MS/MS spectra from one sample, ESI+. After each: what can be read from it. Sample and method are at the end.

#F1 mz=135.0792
79.0548;8 "C6H7+ (loss of C3H4O)"
91.0552;30 "C7H7+ (loss of C2H4O)"
96.0805;5
105.0678;12
107.0854;100 "C8H11+ (loss of CO)"
108.0903;14
135.0814;31 "C9H11O+ precursor"
Interpretation: Likely formula C9H10O ([M+H]+, ion C9H11O+). Likely class: Benzene and substituted derivatives. Estimated probability 0.88. Retention time: 1.3 min.
Possible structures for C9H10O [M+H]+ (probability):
3,4-Dimethylbenzaldehyde, Cc1ccc(C=O)cc1C: 0.15
2,4-Dimethylbenzaldehyde, Cc1ccc(C=O)c(C)c1: 0.07
3,5-Dimethylbenzaldehyde, Cc1cc(C)cc(C=O)c1: 0.04
other: 0.74

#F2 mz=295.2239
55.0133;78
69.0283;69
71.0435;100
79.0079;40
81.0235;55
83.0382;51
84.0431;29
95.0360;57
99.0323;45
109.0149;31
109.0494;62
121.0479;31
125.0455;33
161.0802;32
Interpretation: Ion formula probably C18H31O3+. A better scan would help confirm this. Much of the strong signal is not assigned to this ion. Retention time: 1.7 min.

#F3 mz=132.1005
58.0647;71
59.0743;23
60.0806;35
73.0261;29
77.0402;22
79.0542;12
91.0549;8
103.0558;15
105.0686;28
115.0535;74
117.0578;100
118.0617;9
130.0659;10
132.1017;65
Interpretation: Ion formula C6H14NO2+; adduct and structure open. A better scan would help confirm this. Much of the strong signal is not assigned to this ion. Retention time: 1.2 min.

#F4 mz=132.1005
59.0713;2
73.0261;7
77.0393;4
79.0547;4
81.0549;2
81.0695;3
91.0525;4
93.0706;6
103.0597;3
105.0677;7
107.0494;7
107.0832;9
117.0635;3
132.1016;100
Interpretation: Ion formula C6H14NO2+; adduct and structure open. A better scan would help confirm this. Retention time: 1.7 min.

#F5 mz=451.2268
81.0672;9
119.0473;13
127.0331;11
164.1050;10
169.0459;12 "C6H10NaO4+"
169.0732;16
183.0610;68 "C7H12NaO4+"
277.1022;13 "C13H18NaO5+"
378.1589;12
394.1547;11
395.1686;100 "C18H28NaO8+ (loss of C4H8)"
396.1749;22
407.2333;11
451.2308;85 "C22H36NaO8+ precursor"
Interpretation: Likely formula C22H36O8 ([M+Na]+, ion C22H36NaO8+). Another ion of the same compound would help confirm this. Estimated probability 0.80. Retention time: 1.8 min.

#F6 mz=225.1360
56.9667;3
58.0643;4 "C3H8N+"
86.0954;23 "C5H12N+"
96.0788;5
108.0854;6
110.0981;6
114.0891;16
116.0328;5
134.0935;4
143.0806;5
182.0819;45
183.0887;11
208.0258;5
225.1373;100 "C15H17N2+ precursor"
Interpretation: Likely formula C15H16N2 ([M+H]+, ion C15H17N2+). A better scan would help confirm this. Estimated probability 0.90. Retention time: 1.4 min.
Possible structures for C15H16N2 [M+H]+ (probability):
1-(2-methylpropyl)-9H-pyrido[3,4-b]indole, CC(C)Cc1nccc2c1[nH]c1ccccc12: 0.30
1-butyl-9H-pyrido[3,4-b]indole, CCCCc1nccc2c1[nH]c1ccccc12: 0.14
Marinoquinoline B, CC(C)Cc1nc2ccccc2c2cc[nH]c12: 0.04
other: 0.52

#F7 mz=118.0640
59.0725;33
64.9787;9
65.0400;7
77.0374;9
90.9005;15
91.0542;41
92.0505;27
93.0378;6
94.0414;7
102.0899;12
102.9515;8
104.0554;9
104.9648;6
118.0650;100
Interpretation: Ion formula probably C8H8N+. Retention time: 1.5 min.

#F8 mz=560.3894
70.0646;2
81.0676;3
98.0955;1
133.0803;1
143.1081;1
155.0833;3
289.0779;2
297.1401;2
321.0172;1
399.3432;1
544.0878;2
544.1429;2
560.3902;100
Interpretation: Ion formula probably C33H54NO6+. A better scan would help confirm this. Retention time: 1.5 min.

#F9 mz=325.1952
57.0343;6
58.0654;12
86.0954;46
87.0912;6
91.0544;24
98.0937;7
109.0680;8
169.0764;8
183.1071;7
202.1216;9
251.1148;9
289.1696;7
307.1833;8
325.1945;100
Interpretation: Precursor loses H2O to 307.1833. Small ions: 91.0544 C7H7+, 87.0912 C4H11N2+, 86.0954 C5H12N+, 58.0654 C3H8N+, 57.0343 C3H5O+. No confident formula. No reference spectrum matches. Retention time: 1.7 min.

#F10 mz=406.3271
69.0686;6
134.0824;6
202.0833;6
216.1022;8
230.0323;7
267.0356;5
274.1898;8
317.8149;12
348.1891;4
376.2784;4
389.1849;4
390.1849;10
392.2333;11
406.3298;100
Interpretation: Small ions: 69.0686 C5H9+. No confident formula. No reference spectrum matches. Retention time: 1.6 min.

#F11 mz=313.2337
57.0690;5 "C4H9+"
83.0843;5 "C6H11+"
99.0810;11 "C6H11O+"
100.0844;5
141.1239;7
161.1340;4
163.1177;7
169.1224;7 "C10H17O2+"
171.1039;6
277.2144;24 "C18H29O2+ (loss of 2 H2O)"
278.2160;9
295.2267;100 "C18H31O3+ (loss of H2O)"
296.2275;16
Interpretation: Ion formula probably C18H33O4+. Another ion of the same compound would help confirm this. Estimated probability 0.72. Retention time: 1.9 min.

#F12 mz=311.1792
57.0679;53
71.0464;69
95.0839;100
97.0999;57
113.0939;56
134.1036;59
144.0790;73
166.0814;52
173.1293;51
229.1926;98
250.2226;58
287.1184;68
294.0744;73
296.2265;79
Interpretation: Small ions: 97.0999 C7H13+. No confident formula. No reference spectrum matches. Retention time: 1.8 min.

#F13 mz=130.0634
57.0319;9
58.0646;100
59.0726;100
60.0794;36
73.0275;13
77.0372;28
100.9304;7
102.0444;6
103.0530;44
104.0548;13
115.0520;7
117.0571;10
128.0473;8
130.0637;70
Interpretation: Ion formula C9H8N+; adduct and structure open. A better scan would help confirm this. Retention time: 1.4 min.

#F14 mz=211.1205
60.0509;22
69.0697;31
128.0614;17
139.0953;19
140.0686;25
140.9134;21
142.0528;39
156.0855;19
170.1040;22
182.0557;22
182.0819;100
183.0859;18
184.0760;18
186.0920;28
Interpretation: Tentatively 3-Amino-9-ethylcarbazole, CCn1c2ccccc2c2cc(N)ccc21 (C14H14N2, [M+H]+). Much of the strong signal is not assigned to this ion. Retention time: 1.4 min.

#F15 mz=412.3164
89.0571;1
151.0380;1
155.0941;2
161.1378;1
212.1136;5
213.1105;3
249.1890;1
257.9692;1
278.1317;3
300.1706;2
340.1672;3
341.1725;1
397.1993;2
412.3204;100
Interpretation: Ion formula probably C27H42NO2+. A better scan would help confirm this. Retention time: 1.7 min.

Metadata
Species: Antarctic bacteria
Instrument: Agilent QTOF
Preparation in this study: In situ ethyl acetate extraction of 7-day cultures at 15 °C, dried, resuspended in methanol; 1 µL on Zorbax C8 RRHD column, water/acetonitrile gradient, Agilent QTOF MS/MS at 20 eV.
Medium: SCA
Treatment: untreated control
Study: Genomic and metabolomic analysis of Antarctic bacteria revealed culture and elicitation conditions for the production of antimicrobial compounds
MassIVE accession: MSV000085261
